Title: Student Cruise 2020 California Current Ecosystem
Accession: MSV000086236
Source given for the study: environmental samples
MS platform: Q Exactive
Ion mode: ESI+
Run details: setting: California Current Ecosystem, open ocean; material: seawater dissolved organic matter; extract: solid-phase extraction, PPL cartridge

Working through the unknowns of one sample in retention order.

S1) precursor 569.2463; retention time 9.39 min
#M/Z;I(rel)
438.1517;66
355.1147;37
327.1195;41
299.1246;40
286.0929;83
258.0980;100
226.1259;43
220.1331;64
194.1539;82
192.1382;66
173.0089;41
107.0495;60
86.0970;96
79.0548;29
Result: Ion C26H41N4O6S2+, likely [M+H]+ of C26H40N4O6S2; structure open.
Assigned peaks: m/z 438.1517 C20H28N3O4S2+; m/z 355.1147 C16H23N2O3S2+; m/z 327.1195 C15H23N2O2S2+; m/z 286.0929 C13H20NO2S2+; m/z 226.1259 C12H20NOS+; m/z 220.1331 C13H18NO2+; m/z 194.1539 C12H20NO+; m/z 192.1382 C12H18NO+; m/z 107.0495 C7H7O+; m/z 86.0970 C5H12N+; m/z 79.0548 C6H7+

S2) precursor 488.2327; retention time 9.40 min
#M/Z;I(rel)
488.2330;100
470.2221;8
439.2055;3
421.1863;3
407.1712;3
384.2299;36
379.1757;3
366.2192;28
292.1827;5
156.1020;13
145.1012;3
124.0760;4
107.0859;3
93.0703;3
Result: Formula candidates: C23H40NO6P2+ 0.71. If right, neutral C23H39NO6P2, [M+H]+. Under C23H40NO6P2+: main product ions: 470.2221 C23H38NO5P2+, 366.2192 C20H33NO3P+, 156.1020 C8H14NO2+, 145.1012 C11H13+, 124.0760 C7H10NO+, 107.0859 C8H11+, 93.0703 C7H9+.

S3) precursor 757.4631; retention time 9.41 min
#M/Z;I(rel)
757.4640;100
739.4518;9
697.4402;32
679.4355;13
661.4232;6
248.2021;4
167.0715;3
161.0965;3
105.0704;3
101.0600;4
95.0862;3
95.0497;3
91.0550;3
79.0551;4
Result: Ion C42H65N2O10+, likely [M+H]+ of C42H64N2O10; structure open.

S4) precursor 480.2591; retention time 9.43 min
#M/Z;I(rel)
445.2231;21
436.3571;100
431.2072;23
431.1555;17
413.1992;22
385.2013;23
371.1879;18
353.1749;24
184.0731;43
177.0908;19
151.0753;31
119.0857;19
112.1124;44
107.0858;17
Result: Losses from the precursor: H2O + NH3 to 445.2231. Fragments with one fitting formula: 119.0857 C9H11+, 112.1124 C7H14N+, 107.0858 C8H11+.

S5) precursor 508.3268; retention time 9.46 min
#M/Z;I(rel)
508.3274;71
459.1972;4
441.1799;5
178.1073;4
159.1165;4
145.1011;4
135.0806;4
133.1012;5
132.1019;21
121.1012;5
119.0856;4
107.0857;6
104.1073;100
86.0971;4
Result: Best ion formula, uncertain: C28H46NO7+. A better scan would help confirm this.
Assigned peaks: m/z 508.3274 C28H46NO7+ (precursor); m/z 178.1073 C7H16NO4+; m/z 133.1012 C10H13+; m/z 132.1019 C6H14NO2+; m/z 121.1012 C9H13+; m/z 119.0856 C9H11+; m/z 107.0857 C8H11+; m/z 104.1073 C5H14NO+; m/z 86.0971 C5H12N+

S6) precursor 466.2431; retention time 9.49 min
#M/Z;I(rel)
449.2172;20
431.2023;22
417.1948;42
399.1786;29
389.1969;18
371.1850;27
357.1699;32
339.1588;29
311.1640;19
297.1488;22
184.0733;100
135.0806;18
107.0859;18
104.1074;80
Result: Losses from the precursor: NH3 to 449.2172. Fragments with one fitting formula: 135.0806 C9H11O+, 107.0859 C8H11+, 104.1074 C5H14NO+.

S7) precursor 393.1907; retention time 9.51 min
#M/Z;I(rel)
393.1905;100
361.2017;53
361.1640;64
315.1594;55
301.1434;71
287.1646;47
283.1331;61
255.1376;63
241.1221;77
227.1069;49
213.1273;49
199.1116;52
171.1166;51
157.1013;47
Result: Ion C21H29O7+, likely [M+H]+ of C21H28O7; structure open.
Assigned peaks: m/z 393.1905 C21H29O7+ (precursor); m/z 315.1594 C19H23O4+ (C2H6O3 lost); m/z 301.1434 C18H21O4+ (C3H8O3 lost); m/z 287.1646 C18H23O3+; m/z 283.1331 C18H19O3+; m/z 255.1376 C17H19O2+; m/z 241.1221 C16H17O2+; m/z 227.1069 C15H15O2+; m/z 213.1273 C15H17O+; m/z 199.1116 C14H15O+; m/z 171.1166 C13H15+; m/z 157.1013 C12H13+

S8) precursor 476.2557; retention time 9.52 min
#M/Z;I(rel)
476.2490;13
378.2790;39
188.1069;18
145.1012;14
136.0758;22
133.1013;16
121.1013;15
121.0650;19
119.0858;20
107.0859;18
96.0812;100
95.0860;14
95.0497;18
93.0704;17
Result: Losses from the precursor: H3PO4 to 378.2790. Fragments with one fitting formula: 145.1012 C11H13+, 136.0758 C8H10NO+, 133.1013 C10H13+, 121.1013 C9H13+, 121.0650 C8H9O+, 119.0858 C9H11+, 107.0859 C8H11+, 96.0812 C6H10N+, 95.0860 C7H11+, 95.0497 C6H7O+, 93.0704 C7H9+. Formula candidates: C26H39NO5P+ 0.33.

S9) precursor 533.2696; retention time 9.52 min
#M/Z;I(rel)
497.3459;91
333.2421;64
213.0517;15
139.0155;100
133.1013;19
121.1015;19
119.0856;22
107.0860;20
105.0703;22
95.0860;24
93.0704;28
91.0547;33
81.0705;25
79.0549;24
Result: Fragments with one fitting formula: 133.1013 C10H13+, 121.1015 C9H13+, 119.0856 C9H11+, 107.0860 C8H11+, 105.0703 C8H9+, 95.0860 C7H11+, 93.0704 C7H9+, 91.0547 C7H7+, 81.0705 C6H9+, 79.0549 C6H7+.

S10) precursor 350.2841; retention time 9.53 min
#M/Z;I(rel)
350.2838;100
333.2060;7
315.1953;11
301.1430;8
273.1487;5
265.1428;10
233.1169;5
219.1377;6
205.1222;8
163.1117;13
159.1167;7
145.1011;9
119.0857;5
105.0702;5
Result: Fragments with one fitting formula: 159.1167 C12H15+, 145.1011 C11H13+, 119.0857 C9H11+, 105.0702 C8H9+.

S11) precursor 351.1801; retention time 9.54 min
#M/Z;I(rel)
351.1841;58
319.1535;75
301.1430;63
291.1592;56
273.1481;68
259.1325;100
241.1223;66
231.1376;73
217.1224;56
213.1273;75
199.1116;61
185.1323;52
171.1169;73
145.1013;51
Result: Ion C19H27O6+, likely [M+H]+ of C19H26O6; structure open.
Assigned peaks: m/z 351.1841 C19H27O6+ (precursor); m/z 291.1592 C17H23O4+ (C2H4O2 lost); m/z 259.1325 C16H19O3+ (C3H8O3 lost); m/z 241.1223 C16H17O2+; m/z 231.1376 C15H19O2+; m/z 217.1224 C14H17O2+; m/z 213.1273 C15H17O+; m/z 199.1116 C14H15O+; m/z 185.1323 C14H17+; m/z 171.1169 C13H15+; m/z 145.1013 C11H13+

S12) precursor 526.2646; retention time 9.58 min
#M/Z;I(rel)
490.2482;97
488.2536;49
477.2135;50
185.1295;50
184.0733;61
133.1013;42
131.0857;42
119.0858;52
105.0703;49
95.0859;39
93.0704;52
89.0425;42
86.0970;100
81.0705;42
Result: Fragments with one fitting formula: 133.1013 C10H13+, 131.0857 C10H11+, 119.0858 C9H11+, 105.0703 C8H9+, 95.0859 C7H11+, 93.0704 C7H9+, 86.0970 C5H12N+, 81.0705 C6H9+.

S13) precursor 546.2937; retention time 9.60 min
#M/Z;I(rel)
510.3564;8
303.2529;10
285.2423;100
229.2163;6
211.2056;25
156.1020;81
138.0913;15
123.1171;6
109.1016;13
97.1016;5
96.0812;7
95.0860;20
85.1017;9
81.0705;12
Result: Best ion formula, uncertain: C23H48NO11S+.
Assigned peaks: m/z 303.2529 C17H35O4+; m/z 285.2423 C17H33O3+; m/z 229.2163 C14H29O2+; m/z 211.2056 C14H27O+; m/z 156.1020 C8H14NO2+; m/z 123.1171 C9H15+; m/z 109.1016 C8H13+; m/z 97.1016 C7H13+; m/z 95.0860 C7H11+; m/z 85.1017 C6H13+; m/z 81.0705 C6H9+

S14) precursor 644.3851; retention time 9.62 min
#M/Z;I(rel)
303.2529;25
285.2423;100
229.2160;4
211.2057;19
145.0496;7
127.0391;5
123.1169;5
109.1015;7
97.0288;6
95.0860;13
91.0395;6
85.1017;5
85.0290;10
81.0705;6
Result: Best ion formula, uncertain: C29H58NO14+.
Assigned peaks: m/z 303.2529 C17H35O4+; m/z 285.2423 C17H33O3+; m/z 229.2160 C14H29O2+; m/z 211.2057 C14H27O+; m/z 145.0496 C6H9O4+; m/z 127.0391 C6H7O3+; m/z 123.1169 C9H15+; m/z 109.1015 C8H13+; m/z 97.0288 C5H5O2+; m/z 95.0860 C7H11+; m/z 91.0395 C3H7O3+; m/z 85.1017 C6H13+; m/z 85.0290 C4H5O2+; m/z 81.0705 C6H9+

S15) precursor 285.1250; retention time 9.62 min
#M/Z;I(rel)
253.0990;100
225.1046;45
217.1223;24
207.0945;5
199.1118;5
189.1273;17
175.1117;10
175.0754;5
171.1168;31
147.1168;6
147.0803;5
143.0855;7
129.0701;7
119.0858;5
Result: Best ion formula, uncertain: C15H22ClO3+.
Assigned peaks: m/z 253.0990 C14H18ClO2+ (CH4O lost); m/z 225.1046 C13H18ClO+ (C2H4O2 lost); m/z 217.1223 C14H17O2+ (CH5ClO lost); m/z 207.0945 C13H16Cl+ (C2H6O3 lost); m/z 199.1118 C14H15O+ (CH7ClO2 lost); m/z 189.1273 C13H17O+ (C2H5ClO2 lost); m/z 175.1117 C12H15O+; m/z 171.1168 C13H15+; m/z 147.1168 C11H15+; m/z 147.0803 C10H11O+; m/z 143.0855 C11H11+; m/z 129.0701 C10H9+; m/z 119.0858 C9H11+
